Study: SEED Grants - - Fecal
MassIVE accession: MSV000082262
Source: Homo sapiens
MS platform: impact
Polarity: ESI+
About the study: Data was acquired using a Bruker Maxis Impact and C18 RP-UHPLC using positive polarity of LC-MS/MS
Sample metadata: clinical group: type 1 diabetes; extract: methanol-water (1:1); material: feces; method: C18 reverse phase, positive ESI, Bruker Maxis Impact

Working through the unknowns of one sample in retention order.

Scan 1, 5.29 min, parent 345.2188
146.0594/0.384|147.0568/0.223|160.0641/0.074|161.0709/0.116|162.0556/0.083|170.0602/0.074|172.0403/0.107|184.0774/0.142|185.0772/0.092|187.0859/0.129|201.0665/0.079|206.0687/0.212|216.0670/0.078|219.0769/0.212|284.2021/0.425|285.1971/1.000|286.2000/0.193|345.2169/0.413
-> C20H29N2O3+; most likely C20H28N2O3 as [M+H]+. No structure assigned.
Peak assignments: 146.0594 C9H8NO+ | 147.0568 C8H7N2O+ | 161.0709 C9H9N2O+ | 162.0556 C9H8NO2+ | 170.0602 C11H8NO+ | 172.0403 C10H6NO2+ | 184.0774 C12H10NO+ | 187.0859 C11H11N2O+ | 201.0665 C11H9N2O2+ | 216.0670 C12H10NO3+ | 219.0769 C11H11N2O3+ | 284.2021 C19H26NO+ loss of CH3NO2 | 285.1971 C18H25N2O+ loss of C2H4O2 | 345.2169 precursor

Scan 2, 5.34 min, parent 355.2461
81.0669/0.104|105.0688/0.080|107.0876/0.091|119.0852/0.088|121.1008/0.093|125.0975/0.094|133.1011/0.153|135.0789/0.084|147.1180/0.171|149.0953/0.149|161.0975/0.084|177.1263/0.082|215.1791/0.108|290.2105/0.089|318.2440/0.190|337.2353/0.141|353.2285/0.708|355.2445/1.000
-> Ion formula probably C20H35O5+. This scan alone may not settle the call.
Peak assignments: 105.0688 C8H9+ | 107.0876 C8H11+ | 119.0852 C9H11+ | 121.1008 C9H13+ | 125.0975 C8H13O+ | 133.1011 C10H13+ | 135.0789 C9H11O+ | 147.1180 C11H15+ | 149.0953 C10H13O+ | 161.0975 C11H13O+ | 177.1263 C12H17O+ | 337.2353 C20H33O4+ loss of H2O | 355.2445 precursor

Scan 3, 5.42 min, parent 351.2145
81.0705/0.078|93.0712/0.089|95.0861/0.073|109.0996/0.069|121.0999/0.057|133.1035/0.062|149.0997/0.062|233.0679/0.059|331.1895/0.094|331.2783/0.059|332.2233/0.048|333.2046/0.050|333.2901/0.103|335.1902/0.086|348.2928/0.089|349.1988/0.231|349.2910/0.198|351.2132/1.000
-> Ion formula probably C20H31O5+. This scan alone may not settle the call.

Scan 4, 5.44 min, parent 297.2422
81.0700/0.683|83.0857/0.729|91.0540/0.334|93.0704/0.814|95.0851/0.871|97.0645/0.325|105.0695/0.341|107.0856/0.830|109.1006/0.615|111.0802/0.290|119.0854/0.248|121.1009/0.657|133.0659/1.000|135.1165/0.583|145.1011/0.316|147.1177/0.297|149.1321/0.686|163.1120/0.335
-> Ion formula probably C18H33O3+.
Peak assignments: 81.0700 C6H9+ | 83.0857 C6H11+ | 91.0540 C7H7+ | 93.0704 C7H9+ | 95.0851 C7H11+ | 97.0645 C6H9O+ | 105.0695 C8H9+ | 107.0856 C8H11+ | 109.1006 C8H13+ | 111.0802 C7H11O+ | 119.0854 C9H11+ | 121.1009 C9H13+ | 133.0659 C9H9O+ | 135.1165 C10H15+ | 145.1011 C11H13+ | 147.1177 C11H15+ | 149.1321 C11H17+ | 163.1120 C11H15O+

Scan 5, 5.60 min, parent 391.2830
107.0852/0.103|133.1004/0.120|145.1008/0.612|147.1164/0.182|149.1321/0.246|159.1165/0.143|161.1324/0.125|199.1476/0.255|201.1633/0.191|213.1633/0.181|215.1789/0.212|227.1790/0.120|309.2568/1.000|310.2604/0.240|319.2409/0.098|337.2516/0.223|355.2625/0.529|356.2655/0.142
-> C24H39O4+; most likely C24H38O4 as [M+H]+. No structure assigned. Class: Steroids and steroid derivatives. This scan alone may not settle the call.
Peak assignments: 107.0852 C8H11+ | 133.1004 C10H13+ | 145.1008 C11H13+ | 147.1164 C11H15+ | 149.1321 C11H17+ | 159.1165 C12H15+ | 161.1324 C12H17+ | 199.1476 C15H19+ | 201.1633 C15H21+ | 213.1633 C16H21+ | 215.1789 C16H23+ | 227.1790 C17H23+ | 309.2568 C23H33+ loss of CH6O4 | 319.2409 C24H31+ loss of H8O4 | 337.2516 C24H33O+ loss of 3 H2O | 355.2625 C24H35O2+ loss of 2 H2O
Candidates for C24H38O4 [M+H]+, with the chance of each: Apocholic acid, CC(CCC(=O)O)C1CCC2=C3CCC4CC(O)CCC4(C)C3CC(O)C21C: 30% | CC(CCC(=O)O)C1CCC2C3CCC4CCCCC4(C)C3C(=O)C(O)C12C: 7% | 3beta-Hydroxy-11-oxo-5beta-cholan-24-oic Acid, CC(CCC(=O)O)C1CCC2C3CCC4CC(O)CCC4(C)C3C(=O)CC12C: 5% | 3a,7k-chenodeoxy-cholic-acid, CC(CCC(=O)O)C1CCC2C3C(=O)CC4CC(O)CCC4(C)C3CCC12C: 4% | something else: 54%

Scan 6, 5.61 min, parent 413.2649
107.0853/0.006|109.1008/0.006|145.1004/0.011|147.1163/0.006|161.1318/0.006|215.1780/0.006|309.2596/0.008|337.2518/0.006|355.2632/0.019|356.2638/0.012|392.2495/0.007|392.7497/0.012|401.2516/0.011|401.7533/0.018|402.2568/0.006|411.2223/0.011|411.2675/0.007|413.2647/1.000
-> [M+Na]+ of C24H38O4; best candidate, uncertain: 12-Ketolithocholic acid, CC(CCC(=O)O)C1CCC2C3CCC4CC(O)CCC4(C)C3CC(=O)C12C. Class: Steroids and steroid derivatives.
Peak assignments: 107.0853 C8H11+ | 309.2596 C23H33+ | 413.2647 precursor
Candidates for C24H38O4 [M+Na]+, with the chance of each: 12-Ketolithocholic acid, CC(CCC(=O)O)C1CCC2C3CCC4CC(O)CCC4(C)C3CC(=O)C12C: 53% | 3a,7k-chenodeoxy-cholic-acid, CC(CCC(=O)O)C1CCC2C3C(=O)CC4CC(O)CCC4(C)C3CCC12C: 11% | 7beta-Hydroxy-12-oxo-5beta-cholan-24-oic Acid, CC(CCC(=O)O)C1CCC2C3C(O)CC4CCCCC4(C)C3CC(=O)C12C: 4% | something else: 32%

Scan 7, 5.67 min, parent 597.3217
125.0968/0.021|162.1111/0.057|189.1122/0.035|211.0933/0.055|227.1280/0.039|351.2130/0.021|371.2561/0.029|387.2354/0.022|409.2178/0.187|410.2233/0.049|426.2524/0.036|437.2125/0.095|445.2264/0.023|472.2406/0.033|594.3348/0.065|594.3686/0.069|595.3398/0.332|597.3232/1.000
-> The ion is C29H50NaO11+. This scan alone may not settle the call.

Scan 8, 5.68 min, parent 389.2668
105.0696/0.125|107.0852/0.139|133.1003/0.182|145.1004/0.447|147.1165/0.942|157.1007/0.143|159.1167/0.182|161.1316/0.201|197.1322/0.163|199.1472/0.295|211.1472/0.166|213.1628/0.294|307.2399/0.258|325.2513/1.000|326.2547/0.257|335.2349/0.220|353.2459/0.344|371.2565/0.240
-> [M+H]+ of C24H36O4; best candidate, uncertain: 3,12-Diketocholanic acid, CC(CCC(=O)O)C1CCC2C3CCC4CC(=O)CCC4(C)C3CC(=O)C12C. Class: Steroids and steroid derivatives.
Peak assignments: 105.0696 C8H9+ | 107.0852 C8H11+ | 133.1003 C10H13+ | 145.1004 C11H13+ | 147.1165 C11H15+ | 157.1007 C12H13+ | 159.1167 C12H15+ | 161.1316 C12H17+ | 197.1322 C15H17+ | 199.1472 C15H19+ | 211.1472 C16H19+ | 213.1628 C16H21+ | 307.2399 C23H31+ loss of CH6O4 | 325.2513 C23H33O+ loss of CH2O2 + H2O | 335.2349 C24H31O+ loss of 3 H2O | 353.2459 C24H33O2+ loss of 2 H2O | 371.2565 C24H35O3+ loss of H2O
Candidates for C24H36O4 [M+H]+, with the chance of each: 3,12-Diketocholanic acid, CC(CCC(=O)O)C1CCC2C3CCC4CC(=O)CCC4(C)C3CC(=O)C12C: 69% | 7,12-Dioxo-5beta-cholan-24-oic acid, CC(CCC(=O)O)C1CCC2C3C(=O)CC4CCCCC4(C)C3CC(=O)C12C: 3% | something else: 28%

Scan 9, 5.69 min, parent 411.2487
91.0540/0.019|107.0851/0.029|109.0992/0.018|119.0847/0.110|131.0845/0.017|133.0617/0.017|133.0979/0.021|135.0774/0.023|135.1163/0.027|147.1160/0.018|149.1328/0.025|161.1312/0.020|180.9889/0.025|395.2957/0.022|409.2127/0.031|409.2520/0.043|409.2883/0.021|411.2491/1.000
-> C24H36NaO4+; most likely C24H36O4 as [M+Na]+. No structure assigned. Class: Steroids and steroid derivatives. This scan alone may not settle the call.
Peak assignments: 91.0540 C7H7+ | 133.0617 C7H10NaO+ | 135.0774 C7H12NaO+ | 149.1328 C11H17+ | 411.2491 precursor
Candidates for C24H36O4 [M+Na]+, with the chance of each: 3,12-Diketocholanic acid, CC(CCC(=O)O)C1CCC2C3CCC4CC(=O)CCC4(C)C3CC(=O)C12C: 33% | 3,7-Diketocholanic acid, CC(CCC(=O)O)C1CCC2C3C(=O)CC4CC(=O)CCC4(C)C3CCC12C: 4% | something else: 63%

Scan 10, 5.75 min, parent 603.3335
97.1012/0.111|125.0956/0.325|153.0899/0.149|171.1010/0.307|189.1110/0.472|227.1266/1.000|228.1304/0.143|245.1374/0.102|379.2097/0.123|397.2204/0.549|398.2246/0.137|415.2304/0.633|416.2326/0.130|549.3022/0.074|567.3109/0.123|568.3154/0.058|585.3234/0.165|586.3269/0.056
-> Ion formula probably C30H51O12+.
Peak assignments: 97.1012 C7H13+ | 125.0956 C8H13O+ | 153.0899 C9H13O2+ | 171.1010 C9H15O3+ | 189.1110 C9H17O4+ | 227.1266 C12H19O4+ | 245.1374 C12H21O5+ | 379.2097 C21H31O6+ | 397.2204 C21H33O7+ | 415.2304 C21H35O8+ | 549.3022 C30H45O9+ loss of 3 H2O | 567.3109 C30H47O10+ loss of 2 H2O | 585.3234 C30H49O11+ loss of H2O

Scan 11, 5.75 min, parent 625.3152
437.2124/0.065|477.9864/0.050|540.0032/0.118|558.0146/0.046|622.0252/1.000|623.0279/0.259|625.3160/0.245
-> Ion formula probably C30H50NaO12+. This ion alone may not settle the call. Some main peaks are unassigned, so the spectrum may be mixed.

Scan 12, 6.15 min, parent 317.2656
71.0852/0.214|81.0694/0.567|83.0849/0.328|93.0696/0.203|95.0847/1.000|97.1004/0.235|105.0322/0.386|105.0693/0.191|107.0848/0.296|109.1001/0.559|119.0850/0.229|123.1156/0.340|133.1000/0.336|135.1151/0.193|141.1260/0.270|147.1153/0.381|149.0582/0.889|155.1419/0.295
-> [M+H]+ of C18H36O4; a weak lead is 9,10-Dihydroxystearic acid, CCCCCCCCC(O)C(O)CCCCCCCC(=O)O or something close to it. Class: Fatty Acyls.
Peak assignments: 71.0852 C5H11+ | 81.0694 C6H9+ | 83.0849 C6H11+ | 93.0696 C7H9+ | 95.0847 C7H11+ | 97.1004 C7H13+ | 105.0693 C8H9+ | 107.0848 C8H11+ | 109.1001 C8H13+ | 119.0850 C9H11+ | 123.1156 C9H15+ | 133.1000 C10H13+ | 141.1260 C9H17O+ | 147.1153 C11H15+ | 155.1419 C10H19O+

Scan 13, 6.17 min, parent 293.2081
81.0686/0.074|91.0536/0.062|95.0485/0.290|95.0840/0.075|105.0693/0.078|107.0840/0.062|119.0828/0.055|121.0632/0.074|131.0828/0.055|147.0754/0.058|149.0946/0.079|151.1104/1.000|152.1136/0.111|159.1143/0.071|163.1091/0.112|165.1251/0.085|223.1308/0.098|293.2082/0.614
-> Ion formula probably C16H30NaO3+. This scan alone may not settle the call.
Peak assignments: 163.1091 C9H16NaO+ | 165.1251 C9H18NaO+ | 223.1308 C11H20NaO3+ loss of C5H10 | 293.2082 precursor

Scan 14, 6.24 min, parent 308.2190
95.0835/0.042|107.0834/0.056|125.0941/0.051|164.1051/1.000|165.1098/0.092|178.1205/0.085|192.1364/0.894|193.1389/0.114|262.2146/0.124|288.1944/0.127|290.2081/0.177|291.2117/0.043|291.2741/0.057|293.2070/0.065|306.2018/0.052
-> C18H30NO3+; most likely C18H29NO3 as [M+H]+. No structure assigned.

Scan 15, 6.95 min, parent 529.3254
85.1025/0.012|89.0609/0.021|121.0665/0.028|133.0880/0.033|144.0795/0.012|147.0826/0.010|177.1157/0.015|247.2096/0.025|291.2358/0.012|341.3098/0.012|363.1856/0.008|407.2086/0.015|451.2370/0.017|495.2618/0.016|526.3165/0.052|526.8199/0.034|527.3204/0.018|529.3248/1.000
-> Ion formula probably C26H51NaO7P+. This ion alone may not settle the call.

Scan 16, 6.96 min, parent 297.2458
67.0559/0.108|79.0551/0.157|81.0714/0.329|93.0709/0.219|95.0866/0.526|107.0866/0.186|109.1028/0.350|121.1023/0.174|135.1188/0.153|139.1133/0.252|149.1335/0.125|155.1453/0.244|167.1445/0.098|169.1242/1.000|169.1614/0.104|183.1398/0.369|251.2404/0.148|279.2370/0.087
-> Ion formula probably C18H33O3+. This scan alone may not settle the call.
Peak assignments: 67.0559 C5H7+ | 79.0551 C6H7+ | 81.0714 C6H9+ | 93.0709 C7H9+ | 95.0866 C7H11+ | 107.0866 C8H11+ | 109.1028 C8H13+ | 121.1023 C9H13+ | 135.1188 C10H15+ | 139.1133 C9H15O+ | 149.1335 C11H17+ | 167.1445 C11H19O+ | 169.1242 C10H17O2+ | 183.1398 C11H19O2+ | 251.2404 C17H31O+ loss of CH2O2

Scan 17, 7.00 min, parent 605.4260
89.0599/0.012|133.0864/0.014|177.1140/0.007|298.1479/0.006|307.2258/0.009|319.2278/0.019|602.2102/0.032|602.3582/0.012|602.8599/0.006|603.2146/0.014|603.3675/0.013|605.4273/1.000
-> Ion formula probably C30H62NaO10+. This scan alone may not settle the call.

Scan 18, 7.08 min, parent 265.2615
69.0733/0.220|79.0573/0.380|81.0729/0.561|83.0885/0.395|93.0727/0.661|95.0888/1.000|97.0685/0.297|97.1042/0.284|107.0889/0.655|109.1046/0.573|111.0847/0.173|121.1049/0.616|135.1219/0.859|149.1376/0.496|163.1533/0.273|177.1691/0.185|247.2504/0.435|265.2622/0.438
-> Ion formula probably C17H33N2+. Some main peaks are unassigned, so the spectrum may be mixed.

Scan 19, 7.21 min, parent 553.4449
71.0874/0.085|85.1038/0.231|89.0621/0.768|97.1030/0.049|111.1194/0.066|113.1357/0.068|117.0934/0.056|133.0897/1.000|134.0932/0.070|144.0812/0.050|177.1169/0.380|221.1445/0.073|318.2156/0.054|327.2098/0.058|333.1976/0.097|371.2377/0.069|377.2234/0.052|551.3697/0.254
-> Ion formula probably C28H61N2O8+. This ion alone may not settle the call.
Peak assignments: 71.0874 C5H11+ | 97.1030 C7H13+ | 144.0812 C10H10N+ | 327.2098 C13H31N2O7+ | 371.2377 C15H35N2O8+

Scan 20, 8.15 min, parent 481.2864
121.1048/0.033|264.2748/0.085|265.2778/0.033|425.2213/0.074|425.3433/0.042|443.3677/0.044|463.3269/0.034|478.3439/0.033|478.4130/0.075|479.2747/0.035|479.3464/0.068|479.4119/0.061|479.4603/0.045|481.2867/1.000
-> Ion formula probably C32H37N2O2+. This scan alone may not settle the call.

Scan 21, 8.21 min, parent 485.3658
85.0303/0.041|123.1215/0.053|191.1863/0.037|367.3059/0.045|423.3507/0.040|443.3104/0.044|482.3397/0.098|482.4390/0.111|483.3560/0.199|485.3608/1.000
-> The ion is C29H50NaO4+. This ion alone may not settle the call.

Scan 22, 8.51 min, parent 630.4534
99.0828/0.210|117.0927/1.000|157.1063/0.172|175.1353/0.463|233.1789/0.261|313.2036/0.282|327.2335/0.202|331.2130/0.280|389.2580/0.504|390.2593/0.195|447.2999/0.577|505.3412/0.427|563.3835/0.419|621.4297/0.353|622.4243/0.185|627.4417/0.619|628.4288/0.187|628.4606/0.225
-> Ion formula probably C32H65NNaO9+. This ion alone may not settle the call.
Peak assignments: 117.0927 C6H13O2+ | 313.2036 C17H29O5+ | 389.2580 C20H37O7+ | 447.2999 C23H43O8+

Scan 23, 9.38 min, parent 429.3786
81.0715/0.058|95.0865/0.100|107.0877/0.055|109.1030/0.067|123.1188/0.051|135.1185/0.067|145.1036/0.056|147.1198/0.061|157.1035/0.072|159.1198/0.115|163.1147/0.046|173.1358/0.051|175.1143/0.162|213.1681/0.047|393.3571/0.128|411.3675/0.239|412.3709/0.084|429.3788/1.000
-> [M+H]+ of C29H48O2; a weak lead is CCC(CCC(C)C1CCC2C3C(=O)C=C4CC(O)CCC4(C)C3CCC12C)C(C)C or something close to it.

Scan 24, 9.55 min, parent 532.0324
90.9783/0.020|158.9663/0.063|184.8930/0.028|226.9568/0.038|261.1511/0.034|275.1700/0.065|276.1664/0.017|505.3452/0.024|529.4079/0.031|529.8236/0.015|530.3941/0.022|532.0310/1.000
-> Likely inorganic or metal-containing ion. This scan alone may not settle the call.

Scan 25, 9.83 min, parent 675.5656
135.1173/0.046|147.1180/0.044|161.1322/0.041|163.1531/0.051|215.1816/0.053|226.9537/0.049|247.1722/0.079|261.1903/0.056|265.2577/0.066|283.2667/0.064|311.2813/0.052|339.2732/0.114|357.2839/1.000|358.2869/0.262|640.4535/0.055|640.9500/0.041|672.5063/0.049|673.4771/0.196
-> C42H75O6+; most likely C42H74O6 as [M+H]+. No structure assigned. Some main peaks are unassigned, so the spectrum may be mixed.
